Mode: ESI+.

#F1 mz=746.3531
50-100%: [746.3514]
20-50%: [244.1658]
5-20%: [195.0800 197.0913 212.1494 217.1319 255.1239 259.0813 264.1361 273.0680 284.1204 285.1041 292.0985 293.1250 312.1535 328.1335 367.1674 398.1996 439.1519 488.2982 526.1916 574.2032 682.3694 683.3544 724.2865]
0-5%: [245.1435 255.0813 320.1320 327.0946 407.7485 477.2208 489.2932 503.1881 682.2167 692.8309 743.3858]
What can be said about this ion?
Likely formula C35H51N7O9S ([M+H]+, ion C35H52N7O9S+). Likely class: Polypeptides. This scan alone may not settle the call. Confidence 0.84. Eluted at 149 s.
Candidates for C35H51N7O9S [M+H]+, with the chance of each: CS(=O)CCC(NC(=O)C1CCC(=O)N1)C(=O)N1CCCC1C(=O)NC(Cc1ccccc1)C(=O)N1CCCC1C(=O)NC(CCCCN)C(=O)O (in silico), p=18% | none of these, p=82%
Peak assignments: 746.3514 C35H52N7O9S+ precursor | 245.1435 C10H21N4OS+ | 244.1658 C11H22N3O3+ | 217.1319 C13H17N2O+ | 212.1494 C9H18N5O+ | 197.0913 C9H13N2O3+

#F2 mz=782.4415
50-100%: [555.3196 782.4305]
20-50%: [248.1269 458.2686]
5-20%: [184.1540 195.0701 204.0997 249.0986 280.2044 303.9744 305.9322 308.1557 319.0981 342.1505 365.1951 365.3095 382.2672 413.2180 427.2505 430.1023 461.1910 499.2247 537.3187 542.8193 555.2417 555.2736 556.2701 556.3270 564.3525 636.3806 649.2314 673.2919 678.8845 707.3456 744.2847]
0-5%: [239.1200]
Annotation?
Tentatively CCC(C)C(NC(=O)C(N)CC(N)=O)C(=O)N1CCCC1C(=O)N1CCCC1C(=O)NC(CC(C)C)C(=O)NC(C(=O)NC(CCC(N)=O)C(=O)O)C(C)O or a related isomer (C35H59N9O11, [M+H]+). This scan alone may not settle the call. Confidence 0.51. Eluted at 162 s.
Candidates for C35H59N9O11 [M+H]+, with the chance of each: CCC(C)C(NC(=O)C(N)CC(N)=O)C(=O)N1CCCC1C(=O)N1CCCC1C(=O)NC(CC(C)C)C(=O)NC(C(=O)NC(CCC(N)=O)C(=O)O)C(C)O, p=21% | none of these, p=79%
Peak assignments: 782.4305 C35H60N9O11+ precursor | 636.3806 C29H50N9O7+ (loss of C6H10O4) | 555.2417 C23H35N6O10+ | 280.2044 C20H26N+ | 184.1540 C8H18N5+

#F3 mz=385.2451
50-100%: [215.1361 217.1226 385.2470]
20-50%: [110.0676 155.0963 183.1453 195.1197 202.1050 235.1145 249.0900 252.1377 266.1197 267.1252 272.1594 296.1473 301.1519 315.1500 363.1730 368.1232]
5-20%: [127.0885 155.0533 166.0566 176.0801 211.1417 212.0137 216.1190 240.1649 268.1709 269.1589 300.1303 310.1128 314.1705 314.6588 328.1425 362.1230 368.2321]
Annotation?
Ion formula probably C18H33N4O5+. This scan alone may not settle the call. Eluted at 146 s.

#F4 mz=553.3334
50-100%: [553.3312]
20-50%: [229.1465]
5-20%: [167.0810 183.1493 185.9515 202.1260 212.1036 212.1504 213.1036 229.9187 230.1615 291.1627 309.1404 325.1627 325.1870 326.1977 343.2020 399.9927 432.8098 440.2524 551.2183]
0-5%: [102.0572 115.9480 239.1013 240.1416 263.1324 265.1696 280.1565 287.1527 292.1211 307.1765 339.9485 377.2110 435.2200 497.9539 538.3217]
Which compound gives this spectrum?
Likely formula C26H44N6O7 ([M+H]+, ion C26H45N6O7+). This scan alone may not settle the call. Confidence 0.93. Eluted at 162 s.
Peak assignments: 553.3312 C26H45N6O7+ precursor | 435.2200 C21H31N4O6+ (loss of C5H14N2O) | 325.1870 C15H25N4O4+ | 265.1696 C18H21N2+ | 263.1324 C9H19N4O5+ | 240.1416 C9H22NO6+ | 230.1615 C9H20N5O2+ | 213.1036 C13H13N2O+ | 212.1504 C9H18N5O+ | 183.1493 C10H19N2O+ | 167.0810 C8H11N2O2+

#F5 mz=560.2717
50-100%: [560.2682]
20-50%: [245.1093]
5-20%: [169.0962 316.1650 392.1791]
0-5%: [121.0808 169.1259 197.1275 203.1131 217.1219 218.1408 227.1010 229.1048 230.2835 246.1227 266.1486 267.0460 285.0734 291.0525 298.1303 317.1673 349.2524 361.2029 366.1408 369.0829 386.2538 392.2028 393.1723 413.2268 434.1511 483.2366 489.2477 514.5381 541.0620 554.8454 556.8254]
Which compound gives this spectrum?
Likely CC(N)C(=O)N1CCCC1C(=O)NC(Cc1ccccc1)C(=O)N1CCCC1C(=O)NC(CCC(=O)O)C(=O)O or a close isomer (C27H37N5O8, [M+H]+). This scan alone may not settle the call. Confidence 0.72. Eluted at 153 s.
Candidates for C27H37N5O8 [M+H]+, with the chance of each: CC(N)C(=O)N1CCCC1C(=O)NC(Cc1ccccc1)C(=O)N1CCCC1C(=O)NC(CCC(=O)O)C(=O)O, p=72% | none of these, p=28%
Peak assignments: 560.2682 C27H38N5O8+ precursor | 434.1511 C20H24N3O8+ (loss of C7H14N2) | 266.1486 C13H20N3O3+ | 246.1227 C13H16N3O2+ | 245.1093 C5H17N4O7+ | 217.1219 C14H17O2+ | 203.1131 C7H15N4O3+ | 197.1275 C10H17N2O2+ | 169.0962 C8H13N2O2+

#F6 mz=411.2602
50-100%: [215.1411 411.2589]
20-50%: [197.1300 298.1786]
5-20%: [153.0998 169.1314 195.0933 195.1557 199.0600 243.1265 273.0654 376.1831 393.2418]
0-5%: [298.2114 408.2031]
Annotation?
Likely formula C20H34N4O5 ([M+H]+, ion C20H35N4O5+). This scan alone may not settle the call. Confidence 0.80. Eluted at 153 s.
Peak assignments: 411.2589 C20H35N4O5+ precursor | 298.2114 C15H28N3O3+ (loss of C5H7NO2) | 298.1786 C19H24NO2+ (loss of CH11N3O3) | 215.1411 C15H19O+ (loss of C5H16N4O4) | 197.1300 C15H17+ | 169.1314 C9H17N2O+

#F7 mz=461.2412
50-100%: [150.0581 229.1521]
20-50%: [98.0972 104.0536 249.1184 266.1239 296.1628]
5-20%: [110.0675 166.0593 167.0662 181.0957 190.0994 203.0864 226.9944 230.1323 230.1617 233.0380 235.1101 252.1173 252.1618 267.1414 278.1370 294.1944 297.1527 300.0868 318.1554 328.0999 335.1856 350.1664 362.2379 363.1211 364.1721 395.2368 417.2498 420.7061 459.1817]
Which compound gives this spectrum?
Likely formula C20H36N4O6S ([M+H]+, ion C20H37N4O6S+). This scan alone may not settle the call. Confidence 0.85. Eluted at 161 s.
Candidates for C20H36N4O6S [M+H]+, with the chance of each: CCC(C)C(NC(=O)C1CCCN1C(=O)C(CCSC)NC(=O)C(N)C(C)O)C(=O)O (in silico), p=10% | CSCCC(NC(=O)C(N)C(C)O)C(=O)N1CCCC1C(=O)NC(CC(C)C)C(=O)O (in silico), p=5% | none of these, p=85%
Peak assignments: 417.2498 C19H37N4O4S+ (loss of CO2) | 362.2379 C18H36NO4S+ (loss of C2HN3O2) | 350.1664 C17H24N3O5+ (loss of C3H13NOS) | 300.0868 C13H18NO5S+ (loss of C7H19N3O) | 294.1944 C19H24N3+ (loss of CH13NO6S) | 278.1370 C15H20NO4+ (loss of C5H17N3O2S) | 252.1618 C11H26NO3S+ | 230.1323 C10H20N3OS+ | 229.1521 C11H21N2O3+ | 190.0994 C7H16N3OS+ | 181.0957 C9H13N2O2+ | 167.0662 C4H11N2O5+ | 166.0593 C7H8N3O2+ | 150.0581 C5H12NO2S+ | 104.0536 C4H10NS+ | 98.0972 C6H12N+

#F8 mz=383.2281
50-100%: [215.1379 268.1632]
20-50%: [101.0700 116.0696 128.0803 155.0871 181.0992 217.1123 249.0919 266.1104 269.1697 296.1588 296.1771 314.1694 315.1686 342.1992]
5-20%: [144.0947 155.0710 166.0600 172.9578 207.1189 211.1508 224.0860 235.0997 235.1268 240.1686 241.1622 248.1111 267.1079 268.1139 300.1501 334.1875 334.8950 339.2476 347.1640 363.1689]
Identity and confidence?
By mass alone: 116.0696 C5H10NO2+, 101.0700 C4H9N2O+. No confident formula. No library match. Eluted at 144 s.

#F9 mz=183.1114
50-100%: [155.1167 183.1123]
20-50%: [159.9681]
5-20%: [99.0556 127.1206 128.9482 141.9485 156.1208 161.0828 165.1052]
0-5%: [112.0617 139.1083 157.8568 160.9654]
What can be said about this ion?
The ion is C9H15N2O2+. This scan alone may not settle the call. Eluted at 144 s.

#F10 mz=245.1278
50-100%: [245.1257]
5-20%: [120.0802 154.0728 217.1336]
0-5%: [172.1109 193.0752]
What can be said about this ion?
Likely formula C14H16N2O2 ([M+H]+, ion C14H17N2O2+). Confidence 0.78. Eluted at 160 s.
Candidates for C14H16N2O2 [M+H]+, with the chance of each: cyclo(L-Phe-D-Pro), O=C1NC(Cc2ccccc2)C(=O)N2CCCC12, p=41% | none of these, p=59%
Peak assignments: 245.1257 C14H17N2O2+ precursor | 217.1336 C13H17N2O+ (loss of CO) | 193.0752 C13H9N2+ (loss of CH8O2) | 172.1109 C12H14N+ (loss of C2H3NO2) | 120.0802 C8H10N+ (loss of C6H7NO2)

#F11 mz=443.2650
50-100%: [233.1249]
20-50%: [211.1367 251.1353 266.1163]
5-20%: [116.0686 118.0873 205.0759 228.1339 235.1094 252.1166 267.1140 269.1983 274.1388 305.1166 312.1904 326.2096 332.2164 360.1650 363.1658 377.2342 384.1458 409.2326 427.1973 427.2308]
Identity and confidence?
The ion is C22H36N4NaO4+. This scan alone may not settle the call. Confidence 0.95. Eluted at 158 s.
Peak assignments: 427.2308 C21H32N4NaO4+ (loss of CH4) | 332.2164 C18H31NNaO3+ (loss of C4H5N3O) | 274.1388 C14H21NNaO3+ (loss of C8H15N3O) | 266.1163 C15H17NNaO2+ (loss of C7H19N3O2) | 205.0759 C14H9N2+ | 118.0873 C5H12NO2+

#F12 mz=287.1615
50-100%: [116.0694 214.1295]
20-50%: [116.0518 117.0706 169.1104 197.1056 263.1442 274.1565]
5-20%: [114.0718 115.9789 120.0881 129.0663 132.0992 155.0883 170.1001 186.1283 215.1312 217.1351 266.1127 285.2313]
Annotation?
Likely formula C13H22N2O5 ([M+H]+, ion C13H23N2O5+). This scan alone may not settle the call. Confidence 0.72. Eluted at 146 s.
Peak assignments: 197.1056 C13H13N2+ (loss of H10O5) | 129.0663 C5H9N2O2+ (loss of C8H14O3) | 116.0694 C5H10NO2+ (loss of C8H13NO3)

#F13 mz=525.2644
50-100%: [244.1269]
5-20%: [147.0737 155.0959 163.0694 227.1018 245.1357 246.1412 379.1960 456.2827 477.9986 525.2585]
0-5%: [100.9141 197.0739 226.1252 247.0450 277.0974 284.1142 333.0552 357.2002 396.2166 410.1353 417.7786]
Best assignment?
Likely formula C23H36N6O8 ([M+H]+, ion C23H37N6O8+). Confidence 0.84. Eluted at 143 s.
Candidates for C23H36N6O8 [M+H]+, with the chance of each: CC(C)CC(NC(=O)CNC(=O)C1CCC(=O)N1)C(=O)N1CCCC1C(=O)NC(CCC(N)=O)C(=O)O (in silico), p=6% | CCC(C)C(NC(=O)CNC(=O)C1CCC(=O)N1)C(=O)N1CCCC1C(=O)NC(CCC(N)=O)C(=O)O (in silico), p=4% | none of these, p=90%

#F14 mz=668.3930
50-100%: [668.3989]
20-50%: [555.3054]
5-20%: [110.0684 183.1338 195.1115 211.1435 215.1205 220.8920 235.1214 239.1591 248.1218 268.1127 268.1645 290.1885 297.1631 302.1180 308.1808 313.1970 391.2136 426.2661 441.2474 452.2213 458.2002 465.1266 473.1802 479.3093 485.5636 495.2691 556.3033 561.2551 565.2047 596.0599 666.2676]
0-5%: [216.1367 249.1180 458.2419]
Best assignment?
Ion formula probably C31H54N7O9+. This scan alone may not settle the call. Confidence 0.69. Eluted at 158 s.
Candidates for C31H53N7O9 [M+H]+, with the chance of each: CCC(C)C(N)C(=O)N1CCCC1C(=O)N1CCCC1C(=O)NC(CC(C)C)C(=O)NC(C(=O)NC(CCC(N)=O)C(=O)O)C(C)O, p=24% | none of these, p=76%
Peak assignments: 668.3989 C31H54N7O9+ precursor | 458.2002 C17H28N7O8+ | 268.1645 C13H22N3O3+ | 249.1180 C8H17N4O5+ | 235.1214 C16H15N2+ | 216.1367 C14H18NO+ | 211.1435 C11H19N2O2+ | 195.1115 C10H15N2O2+ | 183.1338 C7H15N6+

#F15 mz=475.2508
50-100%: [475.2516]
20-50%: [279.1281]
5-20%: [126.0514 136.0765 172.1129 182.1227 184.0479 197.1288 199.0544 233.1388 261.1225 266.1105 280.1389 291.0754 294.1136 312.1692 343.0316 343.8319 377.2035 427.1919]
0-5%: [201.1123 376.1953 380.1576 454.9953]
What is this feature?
Likely formula C24H34N4O6 ([M+H]+, ion C24H35N4O6+). This scan alone may not settle the call. Confidence 0.75. Eluted at 146 s.
Candidates for C24H34N4O6 [M+H]+, with the chance of each: CC(C)C(N)C(=O)N1CCCC1C(=O)NC(Cc1ccc(O)cc1)C(=O)N1CCCC1C(=O)O (in silico), p=14% | none of these, p=86%
Peak assignments: 475.2516 C24H35N4O6+ precursor | 427.1919 C22H27N4O5+ (loss of C2H8O) | 380.1576 C21H22N3O4+ (loss of C3H13NO2) | 377.2035 C20H29N2O5+ (loss of C4H6N2O) | 312.1692 C18H22N3O2+ (loss of C6H13NO4) | 279.1281 C9H19N4O6+ (loss of C15H16) | 266.1105 C12H16N3O4+ | 261.1225 C14H17N2O3+ | 197.1288 C10H17N2O2+ | 172.1129 C12H14N+ | 136.0765 C8H10NO+

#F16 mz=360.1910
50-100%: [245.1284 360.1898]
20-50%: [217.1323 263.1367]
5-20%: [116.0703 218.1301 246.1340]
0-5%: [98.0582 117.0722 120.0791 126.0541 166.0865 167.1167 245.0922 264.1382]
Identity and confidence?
Likely Pro-Phe-Pro, O=C(NC(Cc1ccccc1)C(=O)N1CCCC1C(=O)O)C1CCCN1 or a close isomer (C19H25N3O4, [M+H]+). Likely class: Polypeptides. Confidence 0.70. Eluted at 146 s.
Candidates for C19H25N3O4 [M+H]+, with the chance of each: Pro-Phe-Pro, O=C(NC(Cc1ccccc1)C(=O)N1CCCC1C(=O)O)C1CCCN1, p=70% | Phe-Pro-Pro, NC(Cc1ccccc1)C(=O)N1CCCC1C(=O)N1CCCC1C(=O)O, p=8% | none of these, p=22%
Peak assignments: 360.1898 C19H26N3O4+ precursor | 263.1367 C14H19N2O3+ (loss of C5H7NO) | 245.1284 C14H17N2O2+ (loss of C5H9NO2) | 217.1323 C13H17N2O+ (loss of C6H9NO3) | 120.0791 C8H10N+ | 116.0703 C5H10NO2+

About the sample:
Sample origin: Staphylococcus aureus
Acquired on: maXis
Extract: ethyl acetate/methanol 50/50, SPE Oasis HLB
Clinical group: atopic dermatitis
Material: bacterial isolate extract
Study: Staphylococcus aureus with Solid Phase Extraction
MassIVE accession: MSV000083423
